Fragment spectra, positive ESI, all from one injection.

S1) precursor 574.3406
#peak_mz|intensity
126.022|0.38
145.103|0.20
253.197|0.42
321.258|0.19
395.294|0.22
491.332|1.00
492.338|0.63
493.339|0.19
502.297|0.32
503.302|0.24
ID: Ion formula C29H52NO8S+; adduct and structure open. Retention time: 4.3 min.

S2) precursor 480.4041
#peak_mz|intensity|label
171.119|0.03|
201.164|0.05|C15H21+
367.299|0.03|C26H39O+
399.322|0.04|
444.381|0.11|
445.377|0.04|
446.386|0.03|
462.394|0.45|C29H52NO3+ loss of H2O
463.392|0.12|
480.406|1.00|C29H54NO4+ (precursor)
ID: Tentative composition C29H54NO4+. This scan alone may not settle the call. Retention time: 4.4 min.

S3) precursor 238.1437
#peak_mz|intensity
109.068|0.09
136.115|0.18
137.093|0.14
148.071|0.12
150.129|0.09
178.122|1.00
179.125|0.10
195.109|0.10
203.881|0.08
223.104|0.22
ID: Ion formula C13H20NO3+; adduct and structure open. This scan alone may not settle the call. Retention time: 4.6 min.

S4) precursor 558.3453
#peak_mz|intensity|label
126.022|0.11|C2H8NO3S+
145.101|0.13|C11H13+
213.164|0.14|C16H21+
227.179|0.11|C17H23+
250.110|0.17|C10H20NO4S+
253.195|0.16|C19H25+
379.299|0.44|C27H39O+
380.304|0.16|
504.314|1.00|C29H46NO4S+ loss of 3 H2O
505.319|0.33|
ID: Tentatively CC(CCCC(C)C1CCC2C3C(O)CC4CC(O)CCC4(C)C3CC(O)C12C)C(=O)NCCS(=O)(=O)O or a related isomer (C29H51NO7S, [M+H]+). Retention time: 4.8 min.
Possible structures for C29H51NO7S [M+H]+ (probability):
  CC(CCCC(C)C1CCC2C3C(O)CC4CC(O)CCC4(C)C3CC(O)C12C)C(=O)NCCS(=O)(=O)O, p=0.27
  CC(CCCC(C)C1C(O)CC2C3C(O)CC4CC(O)CCC4(C)C3CCC21C)C(=O)NCCS(=O)(=O)O (in silico), p=0.06
  CC(CCCC(C)C1CCC2C3C(O)CC4CC(O)CC(O)C4(C)C3CCC12C)C(=O)NCCS(=O)(=O)O, p=0.05
  other, p=0.62

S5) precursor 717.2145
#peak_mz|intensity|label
149.023|0.37|C8H5O3+
167.035|0.06|
184.073|0.04|
207.065|0.90|C11H11O4+
208.070|0.07|
265.107|1.00|C14H17O5+
266.111|0.18|
453.114|0.08|C22H22NaO9+
659.167|0.05|
717.217|0.84|C36H38NaO14+ (precursor)
ID: Tentative composition C36H38NaO14+. Retention time: 5.5 min.
Possible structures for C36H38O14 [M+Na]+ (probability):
  CC(O)COC(=O)c1ccc(C(=O)OCC(C)OC(=O)c2ccc(C(=O)OCC(C)OC(=O)c3ccc(C(=O)OCC(C)O)cc3)cc2)cc1, p=0.13
  CC(O)COC(=O)c1ccccc1C(=O)OCC(C)OC(=O)c1ccccc1C(=O)OC(C)COC(=O)c1ccccc1C(=O)OCC(C)O (in silico), p=0.06
  CC(O)COC(=O)c1ccccc1C(=O)OC(C)COC(=O)c1ccccc1C(=O)OCC(C)OC(=O)c1ccccc1C(=O)OCC(C)O (in silico), p=0.03
  other, p=0.78

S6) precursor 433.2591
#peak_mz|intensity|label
147.116|0.20|C11H15+
159.118|0.13|
193.122|0.16|C12H17O2+
281.224|0.24|
309.222|0.30|C22H29O+
327.232|1.00|C22H31O2+
328.234|0.22|
355.226|0.47|C23H31O3+ loss of C2H6O3
356.230|0.15|
373.237|0.35|C23H33O4+ loss of C2H4O2
ID: Tentative composition C25H37O6+. The call may need more than this one scan. Retention time: 5.6 min.
Possible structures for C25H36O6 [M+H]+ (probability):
  Oleandrigenin, CC(=O)OC1CC2(O)C3CCC4CC(O)CCC4(C)C3CCC2(C)C1C1=CC(=O)OC1, p=0.13
  CC(=O)OC1CCC2(C)C(CCC3C2CC(O)C2(C)C(C4=CC(=O)OC4)CCC32O)C1, p=0.03
  CC(=O)OC1CCC2(C)C(CCC3C2CCC2(C)C(O)(C4=CC(=O)OC4)CCC32O)C1, p=0.03
  other, p=0.81

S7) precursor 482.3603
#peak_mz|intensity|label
104.106|0.62|C5H14NO+
105.113|0.10|
125.001|0.28|C2H6O4P+
184.073|1.00|C5H15NO4P+
185.065|0.07|
213.167|0.06|
278.185|0.06|
312.012|0.06|
480.354|0.08|
482.361|0.37|
ID: Likely the lipid LPC O-16:0 (C24H52NO6P, [M+H]+). Retention time: 6.0 min.

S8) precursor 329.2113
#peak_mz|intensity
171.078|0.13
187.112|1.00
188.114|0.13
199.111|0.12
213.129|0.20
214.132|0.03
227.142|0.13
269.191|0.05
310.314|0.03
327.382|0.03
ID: Tentative formulas, best first: C21H29O3+ 0.29. Retention time: 6.6 min.

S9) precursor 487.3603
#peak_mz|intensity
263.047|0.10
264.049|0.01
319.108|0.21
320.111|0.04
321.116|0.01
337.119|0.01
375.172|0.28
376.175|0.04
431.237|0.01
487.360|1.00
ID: Tentative composition C25H52NaO7+. This ion alone may not settle the call. Retention time: 6.8 min.

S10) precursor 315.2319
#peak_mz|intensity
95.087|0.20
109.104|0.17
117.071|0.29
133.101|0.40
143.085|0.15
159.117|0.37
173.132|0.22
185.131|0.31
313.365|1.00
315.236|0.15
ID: Ion C21H31O2+, likely [M+H]+ of C21H30O2; structure open. Retention time: 7.4 min.

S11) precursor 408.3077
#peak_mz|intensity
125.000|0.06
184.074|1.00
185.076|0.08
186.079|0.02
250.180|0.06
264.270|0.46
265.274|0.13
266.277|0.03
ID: Unassigned. Retention time: 7.5 min.

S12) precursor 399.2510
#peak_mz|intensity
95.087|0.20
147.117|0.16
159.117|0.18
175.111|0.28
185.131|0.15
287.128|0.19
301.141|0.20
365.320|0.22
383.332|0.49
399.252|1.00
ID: Low-mass fragments fit 159.117 C12H15+, 147.117 C11H15+. Retention time: 7.9 min.

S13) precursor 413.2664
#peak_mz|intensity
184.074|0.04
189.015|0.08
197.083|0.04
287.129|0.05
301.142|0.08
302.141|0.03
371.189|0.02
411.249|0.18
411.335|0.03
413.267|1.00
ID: Ion C24H38NaO4+, likely [M+Na]+ of C24H38O4; structure open. Retention time: 8.1 min.

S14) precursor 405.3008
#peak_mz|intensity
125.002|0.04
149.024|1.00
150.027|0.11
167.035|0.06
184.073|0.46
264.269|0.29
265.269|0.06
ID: Tentative formulas, best first: C25H41O4+ 0.59. If right, neutral C25H40O4, [M+H]+. If C25H41O4+: peaks explained: 167.035 C8H7O4+, 149.024 C8H5O3+. Retention time: 8.3 min.

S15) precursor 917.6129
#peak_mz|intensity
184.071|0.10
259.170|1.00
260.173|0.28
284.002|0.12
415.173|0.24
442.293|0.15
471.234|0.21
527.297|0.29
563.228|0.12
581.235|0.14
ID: Tentative composition C56H85O10+. This scan alone may not settle the call. Retention time: 8.6 min.

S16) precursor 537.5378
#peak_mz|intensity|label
133.101|0.07|C10H13+
166.106|0.05|
198.182|0.06|
253.042|0.10|
262.253|0.07|C18H32N+
265.271|0.06|
281.295|0.23|C18H37N2+
282.280|1.00|C18H36NO+
283.289|0.18|
299.306|0.18|C18H39N2O+
ID: Tentatively N-[2-(hexadecanoylamino)ethyl]hexadecanamide, CCCCCCCCCCCCCCCC(=O)NCCNC(=O)CCCCCCCCCCCCCCC or a related isomer (C34H68N2O2, [M+H]+). Retention time: 9.0 min.
Possible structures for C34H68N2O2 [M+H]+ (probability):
  N-[2-(hexadecanoylamino)ethyl]hexadecanamide, CCCCCCCCCCCCCCCC(=O)NCCNC(=O)CCCCCCCCCCCCCCC, p=0.51
  other, p=0.49

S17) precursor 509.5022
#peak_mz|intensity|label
226.217|0.09|C14H28NO+
253.267|0.13|
254.249|0.86|C16H32NO+
255.251|0.14|
271.274|0.07|C16H35N2O+
281.296|0.14|C18H37N2+
282.279|1.00|C18H36NO+
283.281|0.19|
299.306|0.12|C18H39N2O+
310.312|0.09|C20H40NO+
ID: Tentatively N-[2-(tetradecanoylamino)ethyl]hexadecanamide, CCCCCCCCCCCCCCCC(=O)NCCNC(=O)CCCCCCCCCCCCC or a related isomer (C32H64N2O2, [M+H]+). Class: Fatty Acyls. Retention time: 9.2 min.
Possible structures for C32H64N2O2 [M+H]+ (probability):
  N-[2-(tetradecanoylamino)ethyl]hexadecanamide, CCCCCCCCCCCCCCCC(=O)NCCNC(=O)CCCCCCCCCCCCC, p=0.50
  other, p=0.50

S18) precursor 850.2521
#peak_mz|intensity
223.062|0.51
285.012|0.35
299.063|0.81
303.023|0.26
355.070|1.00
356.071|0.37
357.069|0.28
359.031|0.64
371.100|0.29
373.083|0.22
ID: Likely siloxane background ion. Retention time: 9.2 min.

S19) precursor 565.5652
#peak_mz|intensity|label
230.163|0.09|
264.270|0.09|C18H34N+
281.293|0.09|
282.280|1.00|C18H36NO+
283.283|0.20|
299.303|0.16|
309.330|0.16|
310.311|0.72|C20H40NO+
311.308|0.16|
327.341|0.13|
ID: Tentatively N-[2-(hexadecanoylamino)ethyl]octadecanamide, CCCCCCCCCCCCCCCCCC(=O)NCCNC(=O)CCCCCCCCCCCCCCC or a related isomer (C36H72N2O2, [M+H]+). Retention time: 9.4 min.
Possible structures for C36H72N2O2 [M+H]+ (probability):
  N-[2-(hexadecanoylamino)ethyl]octadecanamide, CCCCCCCCCCCCCCCCCC(=O)NCCNC(=O)CCCCCCCCCCCCCCC, p=0.23
  N-[4-(hexadecanoylamino)butyl]hexadecanamide, CCCCCCCCCCCCCCCC(=O)NCCCCNC(=O)CCCCCCCCCCCCCCC, p=0.09
  other, p=0.68

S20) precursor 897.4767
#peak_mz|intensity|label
107.051|0.11|
149.061|0.14|
163.112|0.23|C11H15O+
415.174|0.14|C23H27O7+
563.229|1.00|C32H35O9+
564.230|0.35|
619.290|0.62|C36H43O9+
620.291|0.21|
675.354|0.36|C40H51O9+
676.357|0.19|
ID: Tentative composition C53H69O12+. Retention time: 9.4 min.
Possible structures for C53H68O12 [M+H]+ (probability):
  CC(C)(C)c1cc(CCC(=O)OCC(COC(=O)CCc2ccc(O)cc2)(COC(=O)CCc2ccc(O)cc2)COC(=O)CCc2cc(C(C)(C)C)c(O)c(C(C)(C)C)c2)ccc1O (in silico), p=0.14
  other, p=0.86

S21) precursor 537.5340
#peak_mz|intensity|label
109.099|0.04|
242.248|0.04|C15H32NO+
256.264|0.06|C16H34NO+
266.290|0.04|
278.285|0.21|C19H36N+
279.288|0.11|
281.294|0.06|C18H37N2+
282.280|1.00|C18H36NO+
283.284|0.25|
299.307|0.16|C18H39N2O+
ID: Ion C34H69N2O2+, likely [M+H]+ of C34H68N2O2; structure open. Retention time: 9.5 min.
Possible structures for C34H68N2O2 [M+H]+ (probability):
  N-[2-(hexadecanoylamino)ethyl]hexadecanamide, CCCCCCCCCCCCCCCC(=O)NCCNC(=O)CCCCCCCCCCCCCCC, p=0.62
  other, p=0.38

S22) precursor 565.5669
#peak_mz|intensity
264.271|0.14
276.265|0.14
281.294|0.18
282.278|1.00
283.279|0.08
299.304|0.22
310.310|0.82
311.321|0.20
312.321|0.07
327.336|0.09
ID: Ion formula C36H73N2O2+; adduct and structure open. This scan alone may not settle the call. Retention time: 9.5 min.

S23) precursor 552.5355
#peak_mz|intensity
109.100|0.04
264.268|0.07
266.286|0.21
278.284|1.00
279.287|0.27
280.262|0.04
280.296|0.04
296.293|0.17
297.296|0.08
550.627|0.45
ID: Ion formula C35H70NO3+; adduct and structure open. This scan alone may not settle the call. Retention time: 9.5 min.

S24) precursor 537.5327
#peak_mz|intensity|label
175.014|0.03|
254.248|0.04|
256.263|0.04|
264.267|0.03|
281.295|0.13|C18H37N2+
282.280|1.00|C18H36NO+
283.284|0.20|
284.290|0.03|
299.305|0.10|C18H39N2O+
300.306|0.04|
ID: Tentatively N-[2-(hexadecanoylamino)ethyl]hexadecanamide, CCCCCCCCCCCCCCCC(=O)NCCNC(=O)CCCCCCCCCCCCCCC or a related isomer (C34H68N2O2, [M+H]+). Retention time: 9.5 min.
Possible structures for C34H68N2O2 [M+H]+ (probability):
  N-[2-(hexadecanoylamino)ethyl]hexadecanamide, CCCCCCCCCCCCCCCC(=O)NCCNC(=O)CCCCCCCCCCCCCCC, p=0.53
  other, p=0.47

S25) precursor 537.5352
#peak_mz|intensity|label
250.250|0.03|
265.275|0.04|
278.282|0.03|
279.277|0.03|
280.263|0.10|C18H34NO+
281.298|0.07|
282.279|1.00|C18H36NO+
283.283|0.27|
299.307|0.14|C18H39N2O+
300.310|0.03|
ID: Ion C34H69N2O2+, likely [M+H]+ of C34H68N2O2; structure open. This scan alone may not settle the call. Retention time: 9.6 min.
Possible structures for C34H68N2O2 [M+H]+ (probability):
  N-[2-(hexadecanoylamino)ethyl]hexadecanamide, CCCCCCCCCCCCCCCC(=O)NCCNC(=O)CCCCCCCCCCCCCCC, p=0.36
  other, p=0.64

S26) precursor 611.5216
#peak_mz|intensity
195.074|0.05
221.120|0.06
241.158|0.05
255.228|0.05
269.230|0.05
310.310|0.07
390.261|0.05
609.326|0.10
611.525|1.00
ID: Likely siloxane background ion. This scan alone may not settle the call. Retention time: 9.6 min.

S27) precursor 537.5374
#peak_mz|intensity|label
279.280|0.06|C18H35N2+
280.264|0.34|C18H34NO+
281.266|0.17|
281.296|0.13|C18H37N2+
282.279|1.00|C18H36NO+
283.286|0.24|
298.291|0.05|
299.306|0.17|C18H39N2O+
355.369|0.04|C22H47N2O+
517.458|0.03|
ID: Ion C34H69N2O2+, likely [M+H]+ of C34H68N2O2; structure open. Retention time: 9.6 min.
Possible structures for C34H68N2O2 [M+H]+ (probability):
  N-[2-(hexadecanoylamino)ethyl]hexadecanamide, CCCCCCCCCCCCCCCC(=O)NCCNC(=O)CCCCCCCCCCCCCCC, p=0.50
  other, p=0.50

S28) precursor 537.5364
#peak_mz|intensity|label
254.248|0.04|C16H32NO+
280.267|0.02|
281.297|0.11|
282.279|1.00|C18H36NO+
283.283|0.20|
284.286|0.02|
299.308|0.11|
300.313|0.02|
ID: Ion C34H69N2O2+, likely [M+H]+ of C34H68N2O2; structure open. This scan alone may not settle the call. Retention time: 9.7 min.
Possible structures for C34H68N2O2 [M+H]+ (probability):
  N-[2-(hexadecanoylamino)ethyl]hexadecanamide, CCCCCCCCCCCCCCCC(=O)NCCNC(=O)CCCCCCCCCCCCCCC, p=0.36
  other, p=0.64

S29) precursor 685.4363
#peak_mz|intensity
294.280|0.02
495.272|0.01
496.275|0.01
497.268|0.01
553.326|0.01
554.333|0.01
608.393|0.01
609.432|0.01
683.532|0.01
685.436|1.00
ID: Tentative composition C42H63NaO4P+. This ion alone may not settle the call. Retention time: 9.7 min.

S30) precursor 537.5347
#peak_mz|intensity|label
281.299|0.13|
282.280|1.00|C18H36NO+
283.280|0.13|
299.307|0.18|
537.537|0.02|C34H69N2O2+ (precursor)
ID: Tentatively N-[2-(hexadecanoylamino)ethyl]hexadecanamide, CCCCCCCCCCCCCCCC(=O)NCCNC(=O)CCCCCCCCCCCCCCC or a related isomer (C34H68N2O2, [M+H]+). This scan alone may not settle the call. Retention time: 9.7 min.
Possible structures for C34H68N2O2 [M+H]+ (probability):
  N-[2-(hexadecanoylamino)ethyl]hexadecanamide, CCCCCCCCCCCCCCCC(=O)NCCNC(=O)CCCCCCCCCCCCCCC, p=0.60
  other, p=0.40

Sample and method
Organism listed for the study: Chordata
Mass spectrometer: maXis
Material: feces (bile acid extract)
Method: C18 reverse phase, ESI positive, maXis Impact HD
Extract: methanol (100%)
Health: no disease reported
Animal group: fish
Data set: TEST Bile Acids
Keywords: Bile Acids
MassIVE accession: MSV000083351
